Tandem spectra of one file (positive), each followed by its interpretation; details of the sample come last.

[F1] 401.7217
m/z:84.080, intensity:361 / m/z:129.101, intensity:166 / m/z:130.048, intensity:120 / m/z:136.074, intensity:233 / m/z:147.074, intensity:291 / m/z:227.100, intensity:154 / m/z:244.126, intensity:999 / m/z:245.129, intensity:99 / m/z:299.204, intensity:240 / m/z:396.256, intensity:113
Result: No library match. No confident formula. Small ions: 147.074 C5H11N2O3+, 84.080 C5H10N+. Commonly read as 84.080 (lysine or pipecolate immonium), though other structures fit. Elutes at 131 s.

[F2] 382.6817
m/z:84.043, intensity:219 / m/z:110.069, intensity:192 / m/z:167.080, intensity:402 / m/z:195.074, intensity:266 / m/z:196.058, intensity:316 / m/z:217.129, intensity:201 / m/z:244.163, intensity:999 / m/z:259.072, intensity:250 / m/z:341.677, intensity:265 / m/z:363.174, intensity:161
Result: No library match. No confident formula. Elutes at 131 s.

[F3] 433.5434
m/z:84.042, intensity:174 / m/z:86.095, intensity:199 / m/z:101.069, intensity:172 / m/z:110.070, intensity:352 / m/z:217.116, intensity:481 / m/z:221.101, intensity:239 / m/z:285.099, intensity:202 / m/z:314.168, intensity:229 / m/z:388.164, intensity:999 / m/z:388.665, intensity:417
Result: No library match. No confident formula. Small ions: 101.069 C4H9N2O+, 86.095 C5H12N+. Commonly read as 86.095 (leucine or isoleucine immonium), though other structures fit. Elutes at 131 s.

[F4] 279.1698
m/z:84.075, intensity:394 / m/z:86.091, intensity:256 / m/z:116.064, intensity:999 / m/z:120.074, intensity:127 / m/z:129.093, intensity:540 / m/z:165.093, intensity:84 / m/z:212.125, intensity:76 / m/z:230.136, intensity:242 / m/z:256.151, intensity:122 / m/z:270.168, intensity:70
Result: Tentative composition C15H23N2O3+. A better scan would help confirm this. Some main peaks are unassigned, so the spectrum may be mixed. Elutes at 134 s.

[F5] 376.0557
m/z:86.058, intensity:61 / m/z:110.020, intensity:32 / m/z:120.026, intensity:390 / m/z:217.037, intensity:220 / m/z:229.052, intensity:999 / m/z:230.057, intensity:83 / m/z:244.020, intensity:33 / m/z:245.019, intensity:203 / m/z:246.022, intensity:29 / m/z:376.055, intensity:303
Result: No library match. No confident formula. Elutes at 155 s.

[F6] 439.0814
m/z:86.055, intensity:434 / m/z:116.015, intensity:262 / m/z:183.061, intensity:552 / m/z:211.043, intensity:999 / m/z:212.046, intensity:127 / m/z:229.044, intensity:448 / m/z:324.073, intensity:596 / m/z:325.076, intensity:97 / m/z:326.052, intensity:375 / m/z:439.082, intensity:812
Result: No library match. Candidate ion formulas, none certain: C18H19N2O9S+ (86% of fragment height). Elutes at 157 s.

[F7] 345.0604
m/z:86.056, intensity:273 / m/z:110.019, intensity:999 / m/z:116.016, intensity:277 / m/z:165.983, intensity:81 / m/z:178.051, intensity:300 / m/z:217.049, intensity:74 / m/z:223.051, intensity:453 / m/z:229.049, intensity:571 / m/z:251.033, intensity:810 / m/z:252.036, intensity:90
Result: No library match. No confident formula. Elutes at 158 s.

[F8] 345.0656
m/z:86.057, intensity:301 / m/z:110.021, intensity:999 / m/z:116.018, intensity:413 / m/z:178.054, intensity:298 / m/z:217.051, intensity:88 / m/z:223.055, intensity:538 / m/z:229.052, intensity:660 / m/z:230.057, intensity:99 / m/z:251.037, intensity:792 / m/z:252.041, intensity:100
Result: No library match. Candidate ion formulas, none certain: C15H13N4O4S+ (95% of fragment height). Elutes at 159 s.

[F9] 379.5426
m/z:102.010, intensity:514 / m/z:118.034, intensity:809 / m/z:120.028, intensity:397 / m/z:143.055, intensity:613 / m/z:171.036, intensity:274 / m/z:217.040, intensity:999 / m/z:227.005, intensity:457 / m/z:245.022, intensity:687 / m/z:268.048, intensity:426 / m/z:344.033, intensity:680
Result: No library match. No confident formula. Elutes at 160 s.

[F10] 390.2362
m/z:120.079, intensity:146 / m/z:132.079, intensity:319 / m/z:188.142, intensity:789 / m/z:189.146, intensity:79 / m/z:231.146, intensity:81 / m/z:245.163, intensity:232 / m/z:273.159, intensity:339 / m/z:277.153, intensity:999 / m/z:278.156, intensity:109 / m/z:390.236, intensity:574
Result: Assigned ions: 277.153 C15H21N2O3+, 188.142 C13H18N+. Tentative composition C21H32N3O4+. Elutes at 186 s.

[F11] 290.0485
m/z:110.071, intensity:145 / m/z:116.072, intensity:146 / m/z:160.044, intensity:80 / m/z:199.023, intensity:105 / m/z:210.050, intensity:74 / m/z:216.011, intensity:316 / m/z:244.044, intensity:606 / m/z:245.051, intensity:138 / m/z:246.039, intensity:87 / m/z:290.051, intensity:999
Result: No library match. No confident formula. Losses from the precursor: CH2O2 to 244.044. Elutes at 190 s.

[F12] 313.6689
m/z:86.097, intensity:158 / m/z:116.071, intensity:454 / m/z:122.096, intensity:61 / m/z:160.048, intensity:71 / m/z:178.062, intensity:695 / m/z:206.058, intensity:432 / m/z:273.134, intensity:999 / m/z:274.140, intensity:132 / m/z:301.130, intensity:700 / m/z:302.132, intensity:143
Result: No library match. No confident formula. Small ions: 86.097 C5H12N+. Commonly read as 86.097 (leucine or isoleucine immonium), though other structures fit. Elutes at 190 s.

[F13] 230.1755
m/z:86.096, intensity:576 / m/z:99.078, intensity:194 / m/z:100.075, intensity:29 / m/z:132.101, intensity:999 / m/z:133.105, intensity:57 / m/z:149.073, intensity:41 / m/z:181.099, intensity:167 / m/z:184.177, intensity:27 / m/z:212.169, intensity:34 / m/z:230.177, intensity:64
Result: C12H24NO3+; most likely C12H23NO3 as [M+H]+. No structure assigned. Likely class: Carboxylic acids and derivatives. A better scan would help confirm this. Elutes at 194 s.

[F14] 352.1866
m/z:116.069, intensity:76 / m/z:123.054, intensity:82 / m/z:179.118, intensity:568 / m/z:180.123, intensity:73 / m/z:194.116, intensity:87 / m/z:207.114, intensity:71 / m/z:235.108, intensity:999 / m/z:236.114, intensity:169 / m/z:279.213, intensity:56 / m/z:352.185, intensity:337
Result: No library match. Candidate ion formulas, none certain: C17H26N3O5+ (85% of fragment height). Small ions: 116.069 C5H10NO2+. Elutes at 194 s.

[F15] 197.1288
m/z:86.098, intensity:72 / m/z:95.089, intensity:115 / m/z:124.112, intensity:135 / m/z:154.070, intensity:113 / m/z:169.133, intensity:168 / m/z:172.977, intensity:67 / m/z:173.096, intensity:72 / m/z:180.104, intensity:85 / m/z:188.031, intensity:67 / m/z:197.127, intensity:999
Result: Main product ions: 169.133 C9H17N2O+, 124.112 C8H14N+. The ion is C10H17N2O2+. Elutes at 194 s.

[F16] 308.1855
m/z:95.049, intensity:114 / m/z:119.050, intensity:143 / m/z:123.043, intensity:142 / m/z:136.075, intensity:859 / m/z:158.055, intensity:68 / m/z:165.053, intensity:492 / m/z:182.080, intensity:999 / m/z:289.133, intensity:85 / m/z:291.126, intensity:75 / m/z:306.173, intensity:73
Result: Assigned ions: 182.080 C9H12NO3+, 165.053 C9H9O3+, 136.075 C8H10NO+, 119.050 C8H7O+. [M+H]+ of C17H25NO4; best candidate, uncertain: Tyr-C8:0, CCCCCCCC(=O)NC(Cc1ccc(O)cc1)C(=O)O. Likely class: Carboxylic acids and derivatives. Elutes at 196 s.
Candidates for C17H25NO4 [M+H]+, with the chance of each: Tyr-C8:0, CCCCCCCC(=O)NC(Cc1ccc(O)cc1)C(=O)O, p=69%; something else, p=31%

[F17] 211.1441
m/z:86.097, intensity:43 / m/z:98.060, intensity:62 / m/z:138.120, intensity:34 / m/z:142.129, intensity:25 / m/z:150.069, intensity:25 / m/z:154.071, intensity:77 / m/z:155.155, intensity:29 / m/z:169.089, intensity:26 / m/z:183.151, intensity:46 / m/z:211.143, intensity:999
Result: Assigned ions: 155.155 C9H19N2+, 98.060 C5H8NO+, 86.097 C5H12N+. Tentative composition C11H19N2O2+. Elutes at 197 s.

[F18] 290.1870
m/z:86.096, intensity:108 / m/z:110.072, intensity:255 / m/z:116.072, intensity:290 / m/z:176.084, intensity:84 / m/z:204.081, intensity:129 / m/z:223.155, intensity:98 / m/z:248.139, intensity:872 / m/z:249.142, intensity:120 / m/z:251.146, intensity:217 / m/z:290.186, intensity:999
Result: Tentative composition C16H24N3O2+. A better scan would help confirm this. Elutes at 197 s.

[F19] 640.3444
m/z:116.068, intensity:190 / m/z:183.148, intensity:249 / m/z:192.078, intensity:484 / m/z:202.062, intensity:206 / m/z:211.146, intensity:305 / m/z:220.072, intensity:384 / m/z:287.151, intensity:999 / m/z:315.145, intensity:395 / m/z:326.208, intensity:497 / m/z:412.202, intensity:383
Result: Assigned ions: 220.072 C10H10N3O3+, 211.146 C16H19+, 183.148 C10H19N2O+. C32H46N7O7+; most likely C32H45N7O7 as [M+H]+. No structure assigned. Likely class: Carboxylic acids and derivatives. Elutes at 198 s.

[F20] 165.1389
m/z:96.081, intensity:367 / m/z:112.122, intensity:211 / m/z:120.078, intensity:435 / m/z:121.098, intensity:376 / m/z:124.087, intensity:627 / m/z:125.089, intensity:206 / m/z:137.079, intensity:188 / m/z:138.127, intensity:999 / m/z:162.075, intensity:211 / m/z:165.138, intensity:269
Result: Fragments: 138.127 C9H16N+, 96.081 C6H10N+. Tentative composition C10H17N2+. Some main peaks are unassigned, so the spectrum may be mixed. Elutes at 199 s.

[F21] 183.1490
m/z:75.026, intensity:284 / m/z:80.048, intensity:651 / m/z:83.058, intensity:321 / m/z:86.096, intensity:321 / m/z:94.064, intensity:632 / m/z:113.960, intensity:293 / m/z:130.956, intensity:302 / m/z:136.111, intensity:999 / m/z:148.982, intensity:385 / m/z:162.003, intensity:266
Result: Fragments: 136.111 C9H14N+, 94.064 C6H8N+, 86.096 C5H12N+, 80.048 C5H6N+. Tentative composition C10H19N2O+. May be an in-source fragment. Elutes at 200 s.

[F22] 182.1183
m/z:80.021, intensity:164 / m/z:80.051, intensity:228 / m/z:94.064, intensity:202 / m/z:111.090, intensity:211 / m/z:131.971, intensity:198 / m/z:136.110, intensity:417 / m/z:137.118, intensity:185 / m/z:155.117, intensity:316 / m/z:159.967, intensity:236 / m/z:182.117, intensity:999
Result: Peaks explained: 136.110 C9H14N+, 94.064 C6H8N+. Tentative composition C10H16NO2+. Some main peaks are unassigned, so the spectrum may be mixed. Elutes at 201 s.

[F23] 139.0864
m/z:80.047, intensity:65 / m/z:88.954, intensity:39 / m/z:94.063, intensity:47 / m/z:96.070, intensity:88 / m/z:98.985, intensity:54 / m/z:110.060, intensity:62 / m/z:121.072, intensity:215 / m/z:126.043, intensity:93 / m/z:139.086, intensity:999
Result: C7H11N2O+; most likely C7H10N2O as [M+H]+. No structure assigned. Elutes at 201 s.

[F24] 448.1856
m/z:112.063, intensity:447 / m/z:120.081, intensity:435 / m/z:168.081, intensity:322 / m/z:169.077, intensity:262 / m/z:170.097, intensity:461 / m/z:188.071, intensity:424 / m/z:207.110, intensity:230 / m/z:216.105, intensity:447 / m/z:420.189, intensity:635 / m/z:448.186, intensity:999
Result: Tentative composition C25H26N3O5+. A better scan would help confirm this. Elutes at 202 s.

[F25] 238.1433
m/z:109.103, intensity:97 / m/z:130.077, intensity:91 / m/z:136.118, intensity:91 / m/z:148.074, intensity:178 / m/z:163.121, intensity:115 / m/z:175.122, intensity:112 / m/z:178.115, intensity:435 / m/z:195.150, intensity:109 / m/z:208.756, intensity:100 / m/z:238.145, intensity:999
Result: Tentative composition C13H20NO3+. A better scan would help confirm this. Elutes at 206 s.

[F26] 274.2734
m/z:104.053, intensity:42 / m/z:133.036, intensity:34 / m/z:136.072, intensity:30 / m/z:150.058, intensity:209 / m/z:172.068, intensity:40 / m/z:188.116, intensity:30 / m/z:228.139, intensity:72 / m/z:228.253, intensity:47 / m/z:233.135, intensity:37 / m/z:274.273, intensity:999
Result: Tentative composition C16H36NO2+. A better scan would help confirm this. Elutes at 211 s.

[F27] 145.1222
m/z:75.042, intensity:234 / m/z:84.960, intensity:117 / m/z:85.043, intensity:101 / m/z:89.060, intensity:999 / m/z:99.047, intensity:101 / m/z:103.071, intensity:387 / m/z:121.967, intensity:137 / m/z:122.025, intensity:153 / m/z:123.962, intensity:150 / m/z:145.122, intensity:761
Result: The ion is C8H17O2+. A better scan would help confirm this. Elutes at 212 s.

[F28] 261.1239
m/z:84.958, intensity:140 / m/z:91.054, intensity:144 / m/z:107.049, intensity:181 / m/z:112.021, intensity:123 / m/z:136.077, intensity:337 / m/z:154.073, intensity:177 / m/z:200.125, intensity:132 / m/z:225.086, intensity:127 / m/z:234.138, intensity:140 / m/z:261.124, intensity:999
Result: Main product ions: 136.077 C8H10NO+, 107.049 C7H7O+, 91.054 C7H7+. [M+H]+ of C14H16N2O3; a weak lead is cyclo(tyrosyl-prolyl), O=C1NC(Cc2ccc(O)cc2)C(=O)N2CCCC12 or something close to it. Elutes at 212 s.

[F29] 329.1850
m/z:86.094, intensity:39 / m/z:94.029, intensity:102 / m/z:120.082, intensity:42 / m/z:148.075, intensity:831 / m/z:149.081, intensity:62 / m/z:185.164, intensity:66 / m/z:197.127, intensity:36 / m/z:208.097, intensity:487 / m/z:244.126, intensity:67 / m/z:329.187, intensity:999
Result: Fragment formulas: 208.097 C11H14NO3+, 148.075 C9H10NO+, 94.029 C5H4NO+. Tentative composition C19H25N2O3+. Elutes at 214 s.

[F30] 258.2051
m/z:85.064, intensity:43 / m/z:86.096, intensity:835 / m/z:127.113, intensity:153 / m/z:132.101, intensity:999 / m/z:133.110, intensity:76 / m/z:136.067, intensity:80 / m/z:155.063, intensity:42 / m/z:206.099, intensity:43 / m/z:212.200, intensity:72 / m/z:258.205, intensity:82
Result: C14H28NO3+; most likely C14H27NO3 as [M+H]+. No structure assigned. Likely class: Carboxylic acids and derivatives. A better scan would help confirm this. Elutes at 228 s.

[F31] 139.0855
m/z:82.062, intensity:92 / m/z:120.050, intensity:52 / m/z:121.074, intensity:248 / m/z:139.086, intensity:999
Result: C7H11N2O+; most likely C7H10N2O as [M+H]+. No structure assigned. A better scan would help confirm this. Elutes at 233 s.
Candidates for C7H10N2O [M+H]+, with the chance of each: 2-methyl-4,5,6,6a-tetrahydrocyclopenta[d]imidazol-5-ol, CC1=NC2CC(O)CC2=N1, p=22%; 1-(3-methyl-1,2-dihydropyrazin-6-yl)ethanone, CC(=O)C1=CN=C(C)CN1, p=7%; (2-ethenyl-5-methyl-1H-imidazol-4-yl)methanol, C=Cc1nc(CO)c(C)[nH]1, p=4%; 2-(2-amino-4-pyridinyl)ethanol, Nc1cc(CCO)ccn1, p=3%; something else, p=64%

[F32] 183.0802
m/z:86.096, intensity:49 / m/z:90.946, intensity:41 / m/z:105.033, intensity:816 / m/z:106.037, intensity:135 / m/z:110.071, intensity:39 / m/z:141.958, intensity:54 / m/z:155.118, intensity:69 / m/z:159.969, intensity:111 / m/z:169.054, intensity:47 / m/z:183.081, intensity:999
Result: [M+H]+ of C13H10O; best candidate, uncertain: Benzophenone, O=C(c1ccccc1)c1ccccc1. Likely class: Benzene and substituted derivatives. Elutes at 234 s.
Candidates for C13H10O [M+H]+, with the chance of each: Benzophenone, O=C(c1ccccc1)c1ccccc1, p=59%; something else, p=41%

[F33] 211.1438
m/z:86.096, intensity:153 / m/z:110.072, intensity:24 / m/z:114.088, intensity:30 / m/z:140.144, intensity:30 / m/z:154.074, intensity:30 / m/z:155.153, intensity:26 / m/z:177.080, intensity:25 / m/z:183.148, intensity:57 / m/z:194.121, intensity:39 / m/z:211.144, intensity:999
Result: [M+H]+ of C11H18N2O2; a weak lead is Cyclo(proline-leucine), CC(C)CC1NC(=O)C2CCCN2C1=O or something close to it. Elutes at 236 s.
Candidates for C11H18N2O2 [M+H]+, with the chance of each: Cyclo(proline-leucine), CC(C)CC1NC(=O)C2CCCN2C1=O, p=56%; CCCCC1NC(=O)C2CCCN2C1=O, p=4%; something else, p=40%

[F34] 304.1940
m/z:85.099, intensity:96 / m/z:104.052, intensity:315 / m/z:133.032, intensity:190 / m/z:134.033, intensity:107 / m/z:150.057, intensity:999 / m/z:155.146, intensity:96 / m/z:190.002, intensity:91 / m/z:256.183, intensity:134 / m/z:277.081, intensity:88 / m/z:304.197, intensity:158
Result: Main product ions: 150.057 C5H12NO2S+, 133.032 C5H9O2S+, 104.052 C4H10NS+. [M+H]+ of C15H29NO3S; probably 2-(decanoylamino)-4-methylsulfanylbutanoic acid, CCCCCCCCCC(=O)NC(CCSC)C(=O)O or a near isomer. Likely class: Carboxylic acids and derivatives. Elutes at 252 s.
Candidates for C15H29NO3S [M+H]+, with the chance of each: 2-(decanoylamino)-4-methylsulfanylbutanoic acid, CCCCCCCCCC(=O)NC(CCSC)C(=O)O, p=43%; something else, p=57%

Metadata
Study organism: Escherichia coli
Instrument: maXis 4G
Material: culture supernatant
Medium: tryptic soy broth
Extract: solid-phase extraction, methanol eluate
Project: AMG Bloom Attack
Keywords: bacteria, cultures, bloom
Repository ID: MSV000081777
